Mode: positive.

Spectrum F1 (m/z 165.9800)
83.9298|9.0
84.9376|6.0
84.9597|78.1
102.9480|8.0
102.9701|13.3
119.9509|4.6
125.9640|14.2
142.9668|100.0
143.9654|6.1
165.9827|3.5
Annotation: Reads as inorganic or metal-containing ion. Confidence 0.80. Retention time: 12.1 min.

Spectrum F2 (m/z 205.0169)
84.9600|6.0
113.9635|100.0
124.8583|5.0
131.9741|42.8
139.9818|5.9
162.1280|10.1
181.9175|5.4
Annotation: Reads as inorganic or metal-containing ion. Confidence 0.80. Retention time: 12.2 min.

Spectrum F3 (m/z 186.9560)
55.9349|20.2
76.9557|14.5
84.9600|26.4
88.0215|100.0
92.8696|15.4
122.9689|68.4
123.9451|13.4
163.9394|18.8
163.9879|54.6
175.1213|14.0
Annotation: Reads as iron adduct ion (FeC4H5NO4+). Confidence 0.56. Retention time: 12.1 min.

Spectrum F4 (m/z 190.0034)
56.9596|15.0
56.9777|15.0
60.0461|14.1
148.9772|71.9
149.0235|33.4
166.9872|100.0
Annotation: Reads as inorganic or metal-containing ion. A better scan would help confirm this. Confidence 0.78. Retention time: 12.1 min.

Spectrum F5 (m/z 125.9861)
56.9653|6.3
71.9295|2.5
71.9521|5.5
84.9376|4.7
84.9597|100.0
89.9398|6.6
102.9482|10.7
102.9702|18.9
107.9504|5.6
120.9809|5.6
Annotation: Reads as inorganic or metal-containing ion. Confidence 0.80. Retention time: 12.3 min.

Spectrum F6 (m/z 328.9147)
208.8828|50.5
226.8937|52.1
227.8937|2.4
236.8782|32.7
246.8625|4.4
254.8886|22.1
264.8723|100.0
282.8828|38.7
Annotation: Reads as inorganic or metal-containing ion. Confidence 0.80. Retention time: 12.1 min.

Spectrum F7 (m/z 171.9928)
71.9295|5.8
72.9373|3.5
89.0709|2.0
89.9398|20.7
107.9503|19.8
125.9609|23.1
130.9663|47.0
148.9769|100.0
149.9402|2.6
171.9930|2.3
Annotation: Reads as inorganic or metal-containing ion. Confidence 0.80. Retention time: 12.4 min.

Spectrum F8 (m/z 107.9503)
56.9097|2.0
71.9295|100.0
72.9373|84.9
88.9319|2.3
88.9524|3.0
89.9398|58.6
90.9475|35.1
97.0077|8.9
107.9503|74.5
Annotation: Reads as inorganic or metal-containing ion. Confidence 0.80. Retention time: 12.5 min.

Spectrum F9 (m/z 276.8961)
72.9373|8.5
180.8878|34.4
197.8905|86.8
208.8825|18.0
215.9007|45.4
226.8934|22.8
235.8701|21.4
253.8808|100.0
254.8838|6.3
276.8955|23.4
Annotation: Reads as inorganic or metal-containing ion. Confidence 0.80. Retention time: 12.1 min.

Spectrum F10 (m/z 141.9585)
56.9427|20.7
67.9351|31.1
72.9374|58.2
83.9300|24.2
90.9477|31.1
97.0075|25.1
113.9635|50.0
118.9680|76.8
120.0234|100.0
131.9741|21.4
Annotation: Reads as inorganic or metal-containing ion. Confidence 0.80. Retention time: 12.5 min.

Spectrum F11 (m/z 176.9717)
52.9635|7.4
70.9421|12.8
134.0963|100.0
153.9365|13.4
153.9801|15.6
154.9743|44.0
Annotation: Reads as inorganic or metal-containing ion. Confidence 0.80. Retention time: 12.1 min.

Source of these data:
Source: Rattus
MS platform: Q Exactive
Preparation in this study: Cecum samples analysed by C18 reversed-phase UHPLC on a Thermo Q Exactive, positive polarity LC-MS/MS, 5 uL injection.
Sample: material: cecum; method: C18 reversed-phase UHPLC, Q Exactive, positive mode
Project: SEED - Rat Cecum
